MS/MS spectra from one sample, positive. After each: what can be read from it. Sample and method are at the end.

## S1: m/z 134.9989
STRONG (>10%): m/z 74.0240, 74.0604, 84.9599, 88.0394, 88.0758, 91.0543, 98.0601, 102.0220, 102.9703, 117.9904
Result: Best ion formula, uncertain: C4H4N2NaS+. May be an in-source fragment. Some main peaks are unassigned, so the spectrum may be mixed. Retention time: 0.2 min.

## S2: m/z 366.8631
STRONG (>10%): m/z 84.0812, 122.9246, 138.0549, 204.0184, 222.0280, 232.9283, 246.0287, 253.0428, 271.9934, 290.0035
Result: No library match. No confident formula. Fragments with one fitting formula: 138.0549 C7H8NO2+, 84.0812 C5H10N+. Retention time: 0.2 min.

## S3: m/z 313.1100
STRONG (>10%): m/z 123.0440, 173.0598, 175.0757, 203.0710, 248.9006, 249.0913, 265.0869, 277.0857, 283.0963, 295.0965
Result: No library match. No confident formula. Fragments with one fitting formula: 123.0440 C7H7O2+. Retention time: 0.6 min.

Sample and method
Organism: Rattus norvegicus
Mass spectrometer: Q Exactive
Preparation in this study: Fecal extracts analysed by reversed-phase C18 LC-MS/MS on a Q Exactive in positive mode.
Sample: treatment: control diet; setting: normal light-dark cycle; material: feces
Dataset: ONR Primary - Rat - fecal
